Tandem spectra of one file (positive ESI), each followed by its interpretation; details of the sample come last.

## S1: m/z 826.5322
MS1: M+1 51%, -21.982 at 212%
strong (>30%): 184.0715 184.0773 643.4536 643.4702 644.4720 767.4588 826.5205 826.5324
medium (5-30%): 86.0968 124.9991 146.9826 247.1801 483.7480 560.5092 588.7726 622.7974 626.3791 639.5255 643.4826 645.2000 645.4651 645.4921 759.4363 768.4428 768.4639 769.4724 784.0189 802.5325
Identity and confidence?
The ion is C46H78NNaO8P+. Class: Glycerophospholipids. A better scan would help confirm this. Retention time: 718 s. Collision energy 15.
Peak assignments: 86.0968 C5H12N+; 146.9826 C2H5NaO4P+; 767.4588 C43H69NaO8P+ (loss of C3H9N); 826.5324 C46H78NNaO8P+ precursor

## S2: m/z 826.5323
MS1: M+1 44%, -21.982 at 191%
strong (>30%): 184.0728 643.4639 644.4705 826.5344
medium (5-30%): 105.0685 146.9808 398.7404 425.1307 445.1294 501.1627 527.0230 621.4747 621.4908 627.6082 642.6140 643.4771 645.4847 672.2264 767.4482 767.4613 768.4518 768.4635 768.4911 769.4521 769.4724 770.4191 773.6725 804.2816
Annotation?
The ion is C46H78NNaO8P+. Class: Glycerophospholipids. A better scan would help confirm this. Retention time: 695 s. Collision energy 15.
Peak assignments: 146.9808 C2H5NaO4P+; 501.1627 C24H31NaO8P+; 767.4613 C43H69NaO8P+ (loss of C3H9N); 768.4911 C43H72NNaO7P+ (loss of C3H6O); 826.5344 C46H78NNaO8P+ precursor

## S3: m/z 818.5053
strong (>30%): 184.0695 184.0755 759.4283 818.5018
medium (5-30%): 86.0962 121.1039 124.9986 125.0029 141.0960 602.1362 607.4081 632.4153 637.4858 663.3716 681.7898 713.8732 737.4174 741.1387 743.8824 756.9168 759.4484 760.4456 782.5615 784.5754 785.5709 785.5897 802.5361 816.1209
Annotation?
Unassigned. The spectrum may be mixed. Retention time: 724 s. Collision energy 15.

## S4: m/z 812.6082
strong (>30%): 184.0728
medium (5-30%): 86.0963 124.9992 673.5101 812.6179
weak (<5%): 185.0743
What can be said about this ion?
Ion C46H87NO8P+, likely [M+H]+ of C46H86NO8P; structure open. A better scan would help confirm this. The spectrum may be mixed. Retention time: 641 s. Collision energy 15.
Peak assignments: 86.0963 C5H12N+; 124.9992 C2H6O4P+; 184.0728 C5H15NO4P+; 812.6179 C46H87NO8P+ precursor

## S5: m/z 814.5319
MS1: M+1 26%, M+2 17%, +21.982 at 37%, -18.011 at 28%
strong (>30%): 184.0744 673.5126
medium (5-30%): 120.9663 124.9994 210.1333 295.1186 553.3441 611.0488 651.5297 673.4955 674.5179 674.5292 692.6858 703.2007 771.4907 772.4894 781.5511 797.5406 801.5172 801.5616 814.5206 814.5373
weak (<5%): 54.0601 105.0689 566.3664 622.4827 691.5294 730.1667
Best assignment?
Ion formula probably C45H78NNaO8P+. Retention time: 698 s. Collision energy 15.

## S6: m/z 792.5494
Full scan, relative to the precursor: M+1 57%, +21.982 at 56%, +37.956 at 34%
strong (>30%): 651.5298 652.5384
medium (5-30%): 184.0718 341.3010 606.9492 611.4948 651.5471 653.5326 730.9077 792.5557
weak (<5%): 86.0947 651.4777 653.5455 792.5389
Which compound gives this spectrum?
The ion is C45H79NO8P+. Retention time: 701 s. Collision energy 15.

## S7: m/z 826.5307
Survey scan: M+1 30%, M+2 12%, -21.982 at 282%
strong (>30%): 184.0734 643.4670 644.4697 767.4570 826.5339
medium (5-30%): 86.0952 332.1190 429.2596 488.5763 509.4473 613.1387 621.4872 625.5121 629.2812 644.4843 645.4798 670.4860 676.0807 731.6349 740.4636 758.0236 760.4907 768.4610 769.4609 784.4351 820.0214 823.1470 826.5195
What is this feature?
Ion formula probably C46H78NNaO8P+. Retention time: 728 s. Collision energy 15.

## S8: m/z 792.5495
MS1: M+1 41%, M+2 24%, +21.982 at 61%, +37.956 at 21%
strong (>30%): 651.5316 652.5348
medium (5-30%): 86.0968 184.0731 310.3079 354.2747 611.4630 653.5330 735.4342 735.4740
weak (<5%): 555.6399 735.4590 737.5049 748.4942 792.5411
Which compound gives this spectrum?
The ion is C45H79NO8P+. Retention time: 686 s. Collision energy 15.

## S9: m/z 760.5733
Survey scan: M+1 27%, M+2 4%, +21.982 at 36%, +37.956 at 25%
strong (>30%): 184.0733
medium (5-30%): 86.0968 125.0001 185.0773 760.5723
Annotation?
[M+H]+ of PC 34:2, C42H80NO8P. What was isolated is the M+2 isotope of that ion. Retention time: 641 s. Collision energy 15.

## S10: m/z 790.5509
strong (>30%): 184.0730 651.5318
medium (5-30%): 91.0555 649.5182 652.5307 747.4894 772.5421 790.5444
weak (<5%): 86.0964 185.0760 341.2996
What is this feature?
Probably PC 34:2;O2, C42H80NO10P, as [M+H]+. A better scan would help confirm this. The spectrum may be mixed. Retention time: 676 s. Collision energy 15.
Peak assignments: 86.0964 C5H12N+; 184.0730 C5H15NO4P+; 649.5182 C36H74O7P+ (loss of C6H7NO3); 651.5318 C36H76O7P+ (loss of C6H5NO3)

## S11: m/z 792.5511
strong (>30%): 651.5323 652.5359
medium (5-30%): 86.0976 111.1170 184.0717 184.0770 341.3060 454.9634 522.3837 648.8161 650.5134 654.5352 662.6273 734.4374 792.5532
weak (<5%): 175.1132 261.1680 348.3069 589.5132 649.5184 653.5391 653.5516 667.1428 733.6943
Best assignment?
The ion is C45H79NO8P+. The spectrum may be mixed. Retention time: 727 s. Collision energy 15.

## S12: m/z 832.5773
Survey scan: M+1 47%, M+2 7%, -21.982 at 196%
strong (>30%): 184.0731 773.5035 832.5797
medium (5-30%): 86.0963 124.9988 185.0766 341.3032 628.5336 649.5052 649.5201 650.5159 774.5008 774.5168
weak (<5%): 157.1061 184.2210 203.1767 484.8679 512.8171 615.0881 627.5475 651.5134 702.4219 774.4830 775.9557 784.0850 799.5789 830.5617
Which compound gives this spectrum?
Ion formula probably C46H84NNaO8P+. Retention time: 731 s. Collision energy 15.
Peak assignments: 86.0963 C5H12N+; 649.5201 C43H69O4+ (loss of C3H15NNaO4P); 774.5008 C42H74NNaO8P+ (loss of C4H10); 774.5168 C43H76NaO8P+•; 832.5797 C46H84NNaO8P+ precursor

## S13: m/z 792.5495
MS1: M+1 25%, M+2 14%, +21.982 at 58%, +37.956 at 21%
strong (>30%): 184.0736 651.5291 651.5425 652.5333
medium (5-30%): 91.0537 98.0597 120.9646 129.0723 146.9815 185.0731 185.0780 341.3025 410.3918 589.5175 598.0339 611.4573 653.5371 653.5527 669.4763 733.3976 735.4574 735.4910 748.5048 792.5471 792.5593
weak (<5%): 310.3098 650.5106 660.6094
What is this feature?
The ion is C45H79NO8P+. Retention time: 716 s. Collision energy 15.

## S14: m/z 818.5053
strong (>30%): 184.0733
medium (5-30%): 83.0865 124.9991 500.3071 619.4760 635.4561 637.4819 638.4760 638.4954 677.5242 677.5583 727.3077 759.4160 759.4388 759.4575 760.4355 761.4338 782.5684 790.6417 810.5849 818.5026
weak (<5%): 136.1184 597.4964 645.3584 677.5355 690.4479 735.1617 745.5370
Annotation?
Probably PC 36:5, C44H78NO8P, as [M+K]+. This ion alone may not settle the call. The spectrum may be mixed. Retention time: 732 s. Collision energy 15.
Peak assignments: 759.4388 C41H69KO8P+ (loss of C3H9N); 818.5026 C44H78KNO8P+ precursor

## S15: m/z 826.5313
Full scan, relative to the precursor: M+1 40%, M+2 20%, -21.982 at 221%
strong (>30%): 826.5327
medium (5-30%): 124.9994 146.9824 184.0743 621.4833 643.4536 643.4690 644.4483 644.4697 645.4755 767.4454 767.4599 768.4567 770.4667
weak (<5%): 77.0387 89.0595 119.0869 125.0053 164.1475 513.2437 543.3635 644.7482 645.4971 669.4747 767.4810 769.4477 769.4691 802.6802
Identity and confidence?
The ion is C46H78NNaO8P+. Retention time: 713 s. Collision energy 15.
Peak assignments: 77.0387 C6H5+; 146.9824 C2H5NaO4P+; 645.4971 C38H71NaO4P+ (loss of C8H7NO4); 767.4599 C43H69NaO8P+ (loss of C3H9N); 768.4567 C42H68NNaO8P+ (loss of C4H10); 826.5327 C46H78NNaO8P+ precursor

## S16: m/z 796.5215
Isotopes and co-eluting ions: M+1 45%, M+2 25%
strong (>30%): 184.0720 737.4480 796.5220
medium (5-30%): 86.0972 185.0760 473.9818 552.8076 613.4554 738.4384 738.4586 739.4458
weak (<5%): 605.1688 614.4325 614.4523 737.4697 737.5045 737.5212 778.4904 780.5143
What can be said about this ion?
Probably PC 34:2, C42H80NO8P, as [M+K]+. This ion alone may not settle the call. Retention time: 639 s. Collision energy 15.
Peak assignments: 86.0972 C5H12N+; 184.0720 C9H12O4+•; 737.4480 C39H71KO8P+ (loss of C3H9N); 737.5212 C41H79KO6P+ (loss of CHNO2); 738.4586 C39H72KO8P+•; 796.5220 C42H80KNO8P+ precursor

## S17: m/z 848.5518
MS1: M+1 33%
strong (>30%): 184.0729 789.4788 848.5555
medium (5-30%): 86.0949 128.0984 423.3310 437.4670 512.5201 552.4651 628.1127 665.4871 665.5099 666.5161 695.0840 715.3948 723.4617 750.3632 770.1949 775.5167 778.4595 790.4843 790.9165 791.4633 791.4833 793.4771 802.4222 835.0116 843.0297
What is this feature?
The ion is C46H84KNO8P+. This ion alone may not settle the call. Retention time: 734 s. Collision energy 15.

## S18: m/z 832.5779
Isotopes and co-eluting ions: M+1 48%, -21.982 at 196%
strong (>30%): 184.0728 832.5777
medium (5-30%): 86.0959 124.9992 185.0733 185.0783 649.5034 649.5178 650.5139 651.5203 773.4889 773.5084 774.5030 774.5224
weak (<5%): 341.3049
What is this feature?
Ion formula probably C46H84NNaO8P+. Retention time: 723 s. Collision energy 15.
Peak assignments: 86.0959 C5H12N+; 341.3049 C21H41O3+; 773.5084 C43H75NaO8P+ (loss of C3H9N); 774.5030 C42H74NNaO8P+ (loss of C4H10); 832.5777 C46H84NNaO8P+ precursor

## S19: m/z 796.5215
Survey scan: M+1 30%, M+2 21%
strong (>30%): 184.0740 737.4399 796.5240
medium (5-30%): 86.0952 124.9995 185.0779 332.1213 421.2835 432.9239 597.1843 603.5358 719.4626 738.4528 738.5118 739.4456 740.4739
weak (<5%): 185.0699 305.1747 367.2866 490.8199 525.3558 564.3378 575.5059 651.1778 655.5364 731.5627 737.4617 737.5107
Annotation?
The ion is C42H80KNO8P+. This ion alone may not settle the call. Retention time: 651 s. Collision energy 15.

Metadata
Mass spectrometer: Waters SYNAPT G2-S
